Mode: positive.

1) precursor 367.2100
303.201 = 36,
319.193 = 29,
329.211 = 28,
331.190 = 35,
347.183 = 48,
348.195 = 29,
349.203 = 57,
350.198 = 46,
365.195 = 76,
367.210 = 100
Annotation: Neutral losses: 2 H2O to 331.190. It comes off at 3.6 min.

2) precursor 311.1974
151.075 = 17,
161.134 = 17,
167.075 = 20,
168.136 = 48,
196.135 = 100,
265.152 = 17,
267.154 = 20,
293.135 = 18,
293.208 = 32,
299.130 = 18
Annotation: Ion formula probably C16H27N2O4+. A better scan would help confirm this. Much of the strong signal is not assigned to this ion. It comes off at 3.6 min.

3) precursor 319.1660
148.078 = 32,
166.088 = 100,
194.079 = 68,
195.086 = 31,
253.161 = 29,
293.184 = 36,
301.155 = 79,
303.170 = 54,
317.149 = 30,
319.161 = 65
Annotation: Neutral losses: H2O to 301.155. It comes off at 3.7 min.

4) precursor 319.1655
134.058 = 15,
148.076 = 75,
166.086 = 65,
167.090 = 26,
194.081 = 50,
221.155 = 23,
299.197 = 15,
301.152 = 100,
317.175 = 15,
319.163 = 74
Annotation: Ion formula probably C17H23N2O4+. A better scan would help confirm this. It comes off at 3.7 min.

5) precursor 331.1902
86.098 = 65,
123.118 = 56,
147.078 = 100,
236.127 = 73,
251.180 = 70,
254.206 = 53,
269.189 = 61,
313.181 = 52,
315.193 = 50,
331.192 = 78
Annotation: Unknown. It comes off at 3.6 min.

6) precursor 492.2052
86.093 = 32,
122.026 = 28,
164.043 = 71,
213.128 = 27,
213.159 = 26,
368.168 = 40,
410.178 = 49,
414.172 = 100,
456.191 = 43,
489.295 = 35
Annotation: Unknown. It comes off at 3.7 min.

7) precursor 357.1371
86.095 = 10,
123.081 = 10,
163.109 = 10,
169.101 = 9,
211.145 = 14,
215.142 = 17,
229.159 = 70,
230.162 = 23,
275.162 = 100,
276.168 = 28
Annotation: Fragments with one fitting formula: 169.101 C13H13+, 123.081 C8H11O+. It comes off at 3.6 min.

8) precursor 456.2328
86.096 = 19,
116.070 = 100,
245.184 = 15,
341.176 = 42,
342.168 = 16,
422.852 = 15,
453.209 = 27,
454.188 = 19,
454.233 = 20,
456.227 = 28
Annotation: Fragments with one fitting formula: 116.070 C5H10NO2+, 86.096 C5H12N+. It comes off at 3.6 min.

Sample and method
Organism: Mus musculus
Acquired on: maXis
Preparation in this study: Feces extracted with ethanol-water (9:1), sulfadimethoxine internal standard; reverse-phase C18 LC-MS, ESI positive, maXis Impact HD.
Sample: antibiotics: none; strain: FVB; material: feces; method: reverse phase C18, ESI positive, maXis Impact HD; health: FVB NASH driven HCC, CD8ko; extract: ethanol-water (9:1); genotype: Cd8a knockout; time: 4 months; treatment: high-fat diet
Project: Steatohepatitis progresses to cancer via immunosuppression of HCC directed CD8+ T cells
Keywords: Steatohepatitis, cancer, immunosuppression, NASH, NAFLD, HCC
